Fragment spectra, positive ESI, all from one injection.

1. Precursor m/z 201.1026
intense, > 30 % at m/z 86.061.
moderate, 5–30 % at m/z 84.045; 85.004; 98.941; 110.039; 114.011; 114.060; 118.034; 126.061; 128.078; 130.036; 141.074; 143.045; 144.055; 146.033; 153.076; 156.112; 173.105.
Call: No annotation. Elutes at 42 s.

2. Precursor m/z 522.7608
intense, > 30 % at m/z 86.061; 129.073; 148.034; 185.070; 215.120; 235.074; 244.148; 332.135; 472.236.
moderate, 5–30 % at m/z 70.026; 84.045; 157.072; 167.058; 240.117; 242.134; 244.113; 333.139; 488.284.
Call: Small ions: 84.045 C4H6NO+. Elutes at 137 s.

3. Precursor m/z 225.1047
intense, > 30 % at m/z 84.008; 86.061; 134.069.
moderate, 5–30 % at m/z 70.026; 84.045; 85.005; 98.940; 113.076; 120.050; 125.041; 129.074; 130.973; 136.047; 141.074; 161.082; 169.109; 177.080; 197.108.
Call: No confident match or formula. Elutes at 73 s.

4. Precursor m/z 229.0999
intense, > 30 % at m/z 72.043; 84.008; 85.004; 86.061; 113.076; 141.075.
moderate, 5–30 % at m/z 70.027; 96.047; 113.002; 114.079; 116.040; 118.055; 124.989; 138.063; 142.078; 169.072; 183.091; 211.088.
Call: Losses from the precursor: H2O to 211.088. Small ions: 84.008 C3H2NO2+. Elutes at 58 s.

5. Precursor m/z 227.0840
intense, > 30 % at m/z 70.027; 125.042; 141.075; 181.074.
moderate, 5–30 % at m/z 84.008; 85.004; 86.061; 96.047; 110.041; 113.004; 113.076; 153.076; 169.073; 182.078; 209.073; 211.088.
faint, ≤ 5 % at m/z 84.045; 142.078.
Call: Losses from the precursor: H2O to 209.073. Small ions: 153.076 C5H13O5+, 84.008 C3H2NO2+. Elutes at 36 s.

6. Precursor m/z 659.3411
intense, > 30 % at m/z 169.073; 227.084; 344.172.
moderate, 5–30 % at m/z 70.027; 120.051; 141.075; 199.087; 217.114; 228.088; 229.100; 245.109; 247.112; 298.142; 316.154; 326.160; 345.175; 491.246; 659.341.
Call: Ion formula probably C32H47N6O9+. This spectrum alone may not be enough to confirm it. Elutes at 180 s.
Peaks:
- 169.073 C8H11NO3+•
- 199.087 C12H11N2O+
- 245.109 C5H17N4O7+
- 247.112 C18H15O+
- 316.154 C18H22NO4+
- 491.246 C19H35N6O9+ (loss of C13H12)
- 659.341 C32H47N6O9+ precursor
Candidates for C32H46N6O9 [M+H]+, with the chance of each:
- CC(N)C(=O)N1CCCC1C(=O)NC(Cc1ccccc1)C(=O)N1CCCC1C(=O)NC(CCC(=O)O)C(=O)NC(C(=O)O)C(C)C (in silico): 15%
- other: 85%

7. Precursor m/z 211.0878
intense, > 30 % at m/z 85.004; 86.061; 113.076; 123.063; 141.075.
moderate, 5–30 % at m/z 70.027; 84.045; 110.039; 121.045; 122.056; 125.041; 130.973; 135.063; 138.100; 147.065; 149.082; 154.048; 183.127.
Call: Small ions: 149.082 C7H9N4+. Elutes at 42 s.

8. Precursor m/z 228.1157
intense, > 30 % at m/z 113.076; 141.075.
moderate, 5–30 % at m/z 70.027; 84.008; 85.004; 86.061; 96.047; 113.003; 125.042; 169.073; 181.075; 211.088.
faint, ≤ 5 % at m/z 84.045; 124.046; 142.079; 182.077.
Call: Losses from the precursor: NH3 to 211.088. Elutes at 37 s.

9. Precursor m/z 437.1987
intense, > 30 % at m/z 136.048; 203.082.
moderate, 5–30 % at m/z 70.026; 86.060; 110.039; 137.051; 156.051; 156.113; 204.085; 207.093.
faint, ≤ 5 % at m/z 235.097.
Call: Small ions: 156.113 C7H14N3O+, 86.060 C4H8NO+. Elutes at 40 s.

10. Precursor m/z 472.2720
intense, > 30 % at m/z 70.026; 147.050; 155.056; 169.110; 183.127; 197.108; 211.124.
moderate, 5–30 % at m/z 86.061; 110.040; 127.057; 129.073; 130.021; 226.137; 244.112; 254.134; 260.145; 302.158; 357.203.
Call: Small ions: 86.061 C4H8NO+. Elutes at 149 s.

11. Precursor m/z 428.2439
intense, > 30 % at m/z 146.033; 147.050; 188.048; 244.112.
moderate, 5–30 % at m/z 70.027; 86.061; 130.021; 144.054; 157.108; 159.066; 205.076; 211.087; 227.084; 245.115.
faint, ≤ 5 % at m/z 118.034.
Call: Small ions: 159.066 C8H7N4+, 157.108 C6H13N4O+. Elutes at 53 s.

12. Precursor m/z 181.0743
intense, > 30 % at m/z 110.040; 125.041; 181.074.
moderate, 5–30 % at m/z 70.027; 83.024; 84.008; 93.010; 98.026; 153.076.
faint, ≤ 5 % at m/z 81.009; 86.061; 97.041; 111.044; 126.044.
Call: Small ions: 84.008 C3H2NO2+, 83.024 C3H3N2O+. Elutes at 33 s.

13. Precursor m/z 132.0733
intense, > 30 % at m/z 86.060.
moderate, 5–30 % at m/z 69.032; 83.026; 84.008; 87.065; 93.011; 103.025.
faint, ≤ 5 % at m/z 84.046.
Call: Not annotated. Elutes at 21 s.

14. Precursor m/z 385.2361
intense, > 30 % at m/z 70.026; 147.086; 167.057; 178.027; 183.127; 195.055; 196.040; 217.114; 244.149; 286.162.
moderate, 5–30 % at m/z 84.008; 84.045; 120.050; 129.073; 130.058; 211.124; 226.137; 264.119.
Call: Small ions: 84.045 C4H6NO+, 84.008 C3H2NO2+. Elutes at 138 s.

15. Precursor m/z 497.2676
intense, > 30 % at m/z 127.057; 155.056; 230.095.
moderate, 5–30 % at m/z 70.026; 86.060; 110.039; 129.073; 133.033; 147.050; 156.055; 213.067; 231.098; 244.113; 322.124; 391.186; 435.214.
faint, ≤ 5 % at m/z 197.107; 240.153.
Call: Small ions: 156.055 C9H6N3+, 86.060 C4H8NO+. Elutes at 122 s.

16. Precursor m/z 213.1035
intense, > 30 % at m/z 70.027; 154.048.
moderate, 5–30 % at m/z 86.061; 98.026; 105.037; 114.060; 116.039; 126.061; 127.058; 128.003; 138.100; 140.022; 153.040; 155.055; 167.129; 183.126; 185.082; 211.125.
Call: Small ions: 167.129 C8H15N4+. Elutes at 126 s.

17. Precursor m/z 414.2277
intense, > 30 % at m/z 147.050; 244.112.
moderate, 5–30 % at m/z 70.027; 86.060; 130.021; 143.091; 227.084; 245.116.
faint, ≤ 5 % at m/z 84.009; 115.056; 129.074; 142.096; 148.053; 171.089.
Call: Likely magnesium adduct ion: MgC18H36N3O4S+. Elutes at 61 s.

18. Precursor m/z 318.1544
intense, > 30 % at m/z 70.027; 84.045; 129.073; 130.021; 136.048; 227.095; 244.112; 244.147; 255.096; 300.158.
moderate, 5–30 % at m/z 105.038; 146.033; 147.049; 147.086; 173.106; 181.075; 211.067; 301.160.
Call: Small ions: 84.045 C4H6NO+. Elutes at 107 s.

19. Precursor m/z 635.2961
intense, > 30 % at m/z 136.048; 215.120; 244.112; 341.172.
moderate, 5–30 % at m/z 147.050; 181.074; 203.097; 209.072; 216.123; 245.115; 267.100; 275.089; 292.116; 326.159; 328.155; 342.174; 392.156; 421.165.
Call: Unknown. Elutes at 144 s.

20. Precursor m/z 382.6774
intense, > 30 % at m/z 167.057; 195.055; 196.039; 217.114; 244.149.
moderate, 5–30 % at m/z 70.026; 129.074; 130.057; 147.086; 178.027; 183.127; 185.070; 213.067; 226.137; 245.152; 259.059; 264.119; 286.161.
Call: Not annotated. Elutes at 140 s.

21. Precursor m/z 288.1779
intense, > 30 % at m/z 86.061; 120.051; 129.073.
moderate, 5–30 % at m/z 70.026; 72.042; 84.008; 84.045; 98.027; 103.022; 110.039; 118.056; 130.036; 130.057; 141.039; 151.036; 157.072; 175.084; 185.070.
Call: Likely magnesium adduct ion: MgC11H26N3O4+. Elutes at 139 s.

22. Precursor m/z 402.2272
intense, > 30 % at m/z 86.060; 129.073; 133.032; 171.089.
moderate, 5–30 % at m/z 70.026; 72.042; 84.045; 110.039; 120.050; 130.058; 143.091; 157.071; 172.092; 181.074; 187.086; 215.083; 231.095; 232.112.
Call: Small ions: 86.060 C4H8NO+, 84.045 C4H6NO+. Elutes at 78 s.

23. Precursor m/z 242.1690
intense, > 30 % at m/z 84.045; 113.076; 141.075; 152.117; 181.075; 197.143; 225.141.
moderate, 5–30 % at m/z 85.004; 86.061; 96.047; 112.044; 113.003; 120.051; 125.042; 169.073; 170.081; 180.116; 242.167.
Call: Losses from the precursor: NH3 to 225.141. Elutes at 36 s.

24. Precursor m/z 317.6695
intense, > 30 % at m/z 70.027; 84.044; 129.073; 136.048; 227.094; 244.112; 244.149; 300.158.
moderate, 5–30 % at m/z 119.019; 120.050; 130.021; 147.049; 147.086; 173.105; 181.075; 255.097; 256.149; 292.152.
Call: Small ions: 84.044 C4H6NO+. Elutes at 112 s.

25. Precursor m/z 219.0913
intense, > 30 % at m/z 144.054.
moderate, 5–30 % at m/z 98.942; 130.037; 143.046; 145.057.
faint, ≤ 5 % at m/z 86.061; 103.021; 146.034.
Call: Reads as inorganic or metal-containing ion. This scan alone may not settle the call. Elutes at 98 s.

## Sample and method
Organism: Staphylococcus sp.
Instrument: impact HD
Study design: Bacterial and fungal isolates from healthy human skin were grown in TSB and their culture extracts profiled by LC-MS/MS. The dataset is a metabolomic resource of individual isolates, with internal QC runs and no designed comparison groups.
Medium: TSB
Extract: SPE HLB, 100% MeOH elution
Material: culture extract of skin isolate
Setting: human skin isolate
Title: Human Skin Microbiome Isolates
Keywords: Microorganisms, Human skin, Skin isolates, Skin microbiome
